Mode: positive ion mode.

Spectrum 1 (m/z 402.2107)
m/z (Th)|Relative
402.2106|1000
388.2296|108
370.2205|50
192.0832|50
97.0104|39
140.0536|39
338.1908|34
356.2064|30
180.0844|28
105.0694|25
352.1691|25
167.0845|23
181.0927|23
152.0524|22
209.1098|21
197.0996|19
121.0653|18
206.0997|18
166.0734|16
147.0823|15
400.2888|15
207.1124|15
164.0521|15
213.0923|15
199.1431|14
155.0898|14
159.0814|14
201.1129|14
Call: Losses from the precursor: CH2O2 to 356.2064. Fragments with one fitting formula: 121.0653 C8H9O+, 105.0694 C8H9+. No confident formula. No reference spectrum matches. RT 2.9 min.

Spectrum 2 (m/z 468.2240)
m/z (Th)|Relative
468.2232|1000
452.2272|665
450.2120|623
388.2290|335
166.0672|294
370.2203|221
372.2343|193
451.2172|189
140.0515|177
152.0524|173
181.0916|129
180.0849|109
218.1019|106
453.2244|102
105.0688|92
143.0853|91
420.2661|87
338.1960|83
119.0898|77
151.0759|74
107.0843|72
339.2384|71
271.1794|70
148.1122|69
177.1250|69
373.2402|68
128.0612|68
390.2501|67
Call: Losses from the precursor: H2O to 450.2120. Fragments with one fitting formula: 148.1122 C10H14N+, 143.0853 C11H11+. No confident formula. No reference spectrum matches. RT 3.0 min.

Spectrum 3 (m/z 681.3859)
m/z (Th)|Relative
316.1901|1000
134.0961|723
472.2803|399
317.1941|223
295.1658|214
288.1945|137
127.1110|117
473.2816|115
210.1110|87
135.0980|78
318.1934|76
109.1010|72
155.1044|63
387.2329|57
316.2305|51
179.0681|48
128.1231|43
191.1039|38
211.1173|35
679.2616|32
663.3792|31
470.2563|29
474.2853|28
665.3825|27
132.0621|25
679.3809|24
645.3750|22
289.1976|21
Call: Fragments with one fitting formula: 134.0961 C9H12N+, 109.1010 C8H13+. No confident formula. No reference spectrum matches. RT 3.4 min.

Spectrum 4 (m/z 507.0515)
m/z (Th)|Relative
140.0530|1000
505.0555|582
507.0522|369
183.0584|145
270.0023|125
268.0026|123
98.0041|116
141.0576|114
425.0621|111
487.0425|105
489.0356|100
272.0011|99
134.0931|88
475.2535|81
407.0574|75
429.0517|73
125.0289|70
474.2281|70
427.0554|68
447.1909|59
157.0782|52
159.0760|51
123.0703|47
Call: Losses from the precursor: HF to 487.0425. Fragments with one fitting formula: 159.0760 C6H11N2O3+. No confident formula. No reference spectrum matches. RT 3.6 min.

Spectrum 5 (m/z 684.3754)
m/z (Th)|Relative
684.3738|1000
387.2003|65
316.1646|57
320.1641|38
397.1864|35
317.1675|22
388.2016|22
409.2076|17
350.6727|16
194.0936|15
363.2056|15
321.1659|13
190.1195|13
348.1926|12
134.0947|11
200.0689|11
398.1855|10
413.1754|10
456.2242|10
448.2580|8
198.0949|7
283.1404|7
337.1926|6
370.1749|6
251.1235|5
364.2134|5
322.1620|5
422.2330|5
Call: Likely Dragomabin, C#CCCCCC(C)C(=O)N(C)C(Cc1ccccc1)C(=O)NC(C)C(=O)N(C)C(C)C(=O)N(C)C(Cc1ccc(OC)cc1)C(N)=O or a close isomer (C37H51N5O6, [M+Na]+). Estimated probability 0.71. RT 3.7 min.
Assigned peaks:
- 684.3738 C37H51N5NaO6+ (precursor)
- 413.1754 C27H25O4+
- 200.0689 C10H11NNaO2+
- 198.0949 C5H13N5NaO2+
- 134.0947 C7H13NNa+
Possible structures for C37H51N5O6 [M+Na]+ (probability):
- 0.71 Dragomabin, C#CCCCCC(C)C(=O)N(C)C(Cc1ccccc1)C(=O)NC(C)C(=O)N(C)C(C)C(=O)N(C)C(Cc1ccc(OC)cc1)C(N)=O
- 0.29 none of these

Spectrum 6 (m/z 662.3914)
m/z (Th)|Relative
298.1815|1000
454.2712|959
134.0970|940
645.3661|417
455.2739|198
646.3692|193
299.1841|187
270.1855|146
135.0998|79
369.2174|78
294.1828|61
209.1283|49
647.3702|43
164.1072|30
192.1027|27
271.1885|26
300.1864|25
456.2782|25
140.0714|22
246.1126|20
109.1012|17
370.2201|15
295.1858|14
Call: [M+H]+ of C37H51N5O6; a weak lead is Dragomabin, C#CCCCCC(C)C(=O)N(C)C(Cc1ccccc1)C(=O)NC(C)C(=O)N(C)C(C)C(=O)N(C)C(Cc1ccc(OC)cc1)C(N)=O or something close to it. Class: Carboxylic acids and derivatives. Estimated probability 0.58. RT 3.7 min.
Assigned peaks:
- 645.3661 C37H49N4O6+
- 369.2174 C22H29N2O3+
- 298.1815 C19H24NO2+
- 270.1855 C18H24NO+
- 209.1283 C11H17N2O2+
- 134.0970 C9H12N+
Possible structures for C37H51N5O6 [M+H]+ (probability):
- 0.58 Dragomabin, C#CCCCCC(C)C(=O)N(C)C(Cc1ccccc1)C(=O)NC(C)C(=O)N(C)C(C)C(=O)N(C)C(Cc1ccc(OC)cc1)C(N)=O
- 0.42 none of these

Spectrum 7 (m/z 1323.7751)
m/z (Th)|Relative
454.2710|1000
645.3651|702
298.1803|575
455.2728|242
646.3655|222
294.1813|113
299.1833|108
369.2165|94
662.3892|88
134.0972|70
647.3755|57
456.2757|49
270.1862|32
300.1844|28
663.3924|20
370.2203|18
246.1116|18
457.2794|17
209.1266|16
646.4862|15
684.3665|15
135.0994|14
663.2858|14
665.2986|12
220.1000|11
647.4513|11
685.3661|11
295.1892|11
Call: [2M+H]+ of C37H51N5O6; a weak lead is Dragomabin, C#CCCCCC(C)C(=O)N(C)C(Cc1ccccc1)C(=O)NC(C)C(=O)N(C)C(C)C(=O)N(C)C(Cc1ccc(OC)cc1)C(N)=O or something close to it. Another ion of the same compound would help confirm this. Estimated probability 0.51. RT 3.7 min.
Assigned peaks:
- 298.1803 C19H24NO2+
- 294.1813 C15H24N3O3+
- 134.0972 C9H12N+

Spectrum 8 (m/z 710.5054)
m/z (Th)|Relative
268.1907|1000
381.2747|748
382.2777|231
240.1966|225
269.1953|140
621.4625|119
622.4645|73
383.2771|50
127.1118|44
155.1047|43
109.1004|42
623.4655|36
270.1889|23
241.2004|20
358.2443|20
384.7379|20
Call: Best ion formula, uncertain: C37H68N5O8+. Estimated probability 0.65. RT 3.7 min.
Assigned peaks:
- 381.2747 C21H37N2O4+
- 268.1907 C15H26NO3+
- 240.1966 C14H26NO2+
- 127.1118 C8H15O+
- 109.1004 C8H13+

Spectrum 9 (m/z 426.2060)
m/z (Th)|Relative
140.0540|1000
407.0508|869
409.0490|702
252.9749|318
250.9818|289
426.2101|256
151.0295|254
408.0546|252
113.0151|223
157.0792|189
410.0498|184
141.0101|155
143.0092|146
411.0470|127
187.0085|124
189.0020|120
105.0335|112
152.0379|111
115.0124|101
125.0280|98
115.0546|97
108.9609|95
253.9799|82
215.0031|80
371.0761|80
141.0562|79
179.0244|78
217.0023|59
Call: Fragments with one fitting formula: 115.0546 C9H7+. No confident formula. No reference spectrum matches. RT 4.1 min.

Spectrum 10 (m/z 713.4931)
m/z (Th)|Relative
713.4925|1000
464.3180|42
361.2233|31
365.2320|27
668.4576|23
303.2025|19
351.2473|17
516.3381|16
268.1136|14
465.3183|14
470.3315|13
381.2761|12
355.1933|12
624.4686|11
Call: C37H66N6NaO6+; most likely C37H66N6O6 as [M+Na]+. No structure assigned. Class: Carboxylic acids and derivatives. Another ion of the same compound would help confirm this. Estimated probability 0.90. RT 4.2 min.
Assigned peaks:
- 713.4925 C37H66N6NaO6+ (precursor)
- 516.3381 C27H47N3NaO5+
- 464.3180 C22H43N5NaO4+

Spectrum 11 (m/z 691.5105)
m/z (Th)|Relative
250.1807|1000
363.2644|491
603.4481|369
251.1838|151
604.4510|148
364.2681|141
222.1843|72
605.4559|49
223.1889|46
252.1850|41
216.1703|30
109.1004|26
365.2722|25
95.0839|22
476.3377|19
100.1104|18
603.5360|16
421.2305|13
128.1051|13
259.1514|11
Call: [M+H]+ of C37H66N6O6; a weak lead is Almiramide D, C#CCCCCC(C)C(=O)N(C)C(C(=O)N(C)C(C(=O)NC(C(=O)N(C)C(C(=O)NC(C)C(N)=O)C(C)CC)C(C)CC)C(C)C)C(C)C or something close to it. Estimated probability 0.53. RT 4.3 min.
Assigned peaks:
- 603.4481 C34H59N4O5+
- 363.2644 C21H35N2O3+
- 250.1807 C15H24NO2+
- 223.1889 C7H23N6O2+
- 222.1843 C14H24NO+
Possible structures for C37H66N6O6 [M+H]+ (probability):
- 0.53 Almiramide D, C#CCCCCC(C)C(=O)N(C)C(C(=O)N(C)C(C(=O)NC(C(=O)N(C)C(C(=O)NC(C)C(N)=O)C(C)CC)C(C)CC)C(C)C)C(C)C
- 0.47 none of these

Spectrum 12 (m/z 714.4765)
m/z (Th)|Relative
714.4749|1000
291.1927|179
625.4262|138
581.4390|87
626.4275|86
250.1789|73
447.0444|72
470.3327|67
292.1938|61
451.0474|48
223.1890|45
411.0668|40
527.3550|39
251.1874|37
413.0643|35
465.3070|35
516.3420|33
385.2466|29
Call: C37H65N5NaO7+; most likely C37H65N5O7 as [M+Na]+. No structure assigned. Class: Carboxylic acids and derivatives. Another ion of the same compound would help confirm this. Estimated probability 0.86. RT 4.9 min.
Assigned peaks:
- 714.4749 C37H65N5NaO7+ (precursor)
- 625.4262 C34H58N4NaO5+
- 251.1874 C13H23N4O+
- 223.1890 C10H24N4Na+

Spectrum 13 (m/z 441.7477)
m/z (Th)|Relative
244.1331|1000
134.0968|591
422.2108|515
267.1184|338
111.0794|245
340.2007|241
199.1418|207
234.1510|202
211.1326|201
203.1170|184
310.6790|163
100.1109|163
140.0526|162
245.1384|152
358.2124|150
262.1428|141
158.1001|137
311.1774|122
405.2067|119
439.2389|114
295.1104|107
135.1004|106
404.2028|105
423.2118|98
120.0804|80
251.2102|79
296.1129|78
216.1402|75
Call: Fragments with one fitting formula: 134.0968 C9H12N+, 120.0804 C8H10N+. No confident formula. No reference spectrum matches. RT 5.0 min.

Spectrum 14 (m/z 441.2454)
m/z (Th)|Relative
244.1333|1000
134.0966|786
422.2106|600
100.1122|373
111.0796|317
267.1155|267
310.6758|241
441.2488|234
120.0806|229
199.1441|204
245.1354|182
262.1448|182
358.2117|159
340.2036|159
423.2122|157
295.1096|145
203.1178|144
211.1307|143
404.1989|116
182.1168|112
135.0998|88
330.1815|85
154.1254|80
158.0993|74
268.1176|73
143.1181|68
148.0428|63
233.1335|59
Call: Fragments with one fitting formula: 143.1181 C7H15N2O+, 134.0966 C9H12N+, 120.0806 C8H10N+, 100.1122 C6H14N+. No confident formula. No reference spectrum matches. RT 5.0 min.

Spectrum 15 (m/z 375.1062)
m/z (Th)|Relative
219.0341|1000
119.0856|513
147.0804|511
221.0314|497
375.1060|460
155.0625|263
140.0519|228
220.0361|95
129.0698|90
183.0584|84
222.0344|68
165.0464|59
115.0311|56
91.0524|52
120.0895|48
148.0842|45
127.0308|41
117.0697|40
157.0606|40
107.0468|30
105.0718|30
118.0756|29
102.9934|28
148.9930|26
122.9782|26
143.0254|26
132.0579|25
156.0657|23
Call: Fragments with one fitting formula: 129.0698 C10H9+, 119.0856 C9H11+. No confident formula. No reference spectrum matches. RT 5.3 min.

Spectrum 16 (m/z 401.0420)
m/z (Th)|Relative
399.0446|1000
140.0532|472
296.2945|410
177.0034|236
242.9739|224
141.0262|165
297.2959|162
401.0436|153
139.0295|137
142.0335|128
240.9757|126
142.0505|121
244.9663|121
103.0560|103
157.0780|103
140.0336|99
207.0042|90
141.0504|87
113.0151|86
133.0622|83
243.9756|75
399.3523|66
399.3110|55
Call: Fragments with one fitting formula: 142.0505 C6H8NO3+, 140.0336 C6H6NO3+. No confident formula. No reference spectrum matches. RT 5.3 min.

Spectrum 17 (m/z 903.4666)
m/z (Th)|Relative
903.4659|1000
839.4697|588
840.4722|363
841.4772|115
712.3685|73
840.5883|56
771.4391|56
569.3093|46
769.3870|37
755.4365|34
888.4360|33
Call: C46H68N6NaO9S+; most likely C46H68N6O9S as [M+Na]+. No structure assigned. RT 5.5 min.

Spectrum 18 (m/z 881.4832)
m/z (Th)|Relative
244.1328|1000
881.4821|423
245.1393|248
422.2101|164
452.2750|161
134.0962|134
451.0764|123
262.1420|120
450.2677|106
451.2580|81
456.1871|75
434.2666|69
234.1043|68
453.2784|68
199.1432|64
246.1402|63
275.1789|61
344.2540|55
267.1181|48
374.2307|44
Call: [M+H]+ of C46H68N6O9S; a weak lead is Carriebowmide, CCCC1NC(=O)C(C)NC(=O)C(CC(C)C)N(C)C(=O)C(Cc2ccccc2)NC(=O)C(CC[S+](C)[O-])NC(=O)C(Cc2ccccc2)N(C)C(=O)C(C(C)C)OC(=O)C1C or something close to it. Class: Peptidomimetics. Estimated probability 0.51. RT 5.5 min.
Assigned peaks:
- 881.4821 C46H69N6O9S+ (precursor)
- 344.2540 C17H34N3O4+
- 244.1328 C15H18NO2+
- 199.1432 C10H19N2O2+
- 134.0962 C9H12N+
Possible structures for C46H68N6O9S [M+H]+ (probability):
- 0.23 Carriebowmide, CCCC1NC(=O)C(C)NC(=O)C(CC(C)C)N(C)C(=O)C(Cc2ccccc2)NC(=O)C(CC[S+](C)[O-])NC(=O)C(Cc2ccccc2)N(C)C(=O)C(C(C)C)OC(=O)C1C
- 0.77 none of these

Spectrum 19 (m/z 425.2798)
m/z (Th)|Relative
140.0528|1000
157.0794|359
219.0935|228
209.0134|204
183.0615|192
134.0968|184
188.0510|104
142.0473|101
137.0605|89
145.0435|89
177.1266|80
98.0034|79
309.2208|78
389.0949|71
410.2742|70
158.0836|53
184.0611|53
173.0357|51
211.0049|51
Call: Fragments with one fitting formula: 137.0605 C8H9O2+, 134.0968 C9H12N+. No confident formula. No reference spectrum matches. RT 5.6 min.

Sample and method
Source: Cyanobacteria
MS platform: maXis
Study: Cyanobacteria Plate 32 33 34
Keywords: cyanobacterial extracts
MassIVE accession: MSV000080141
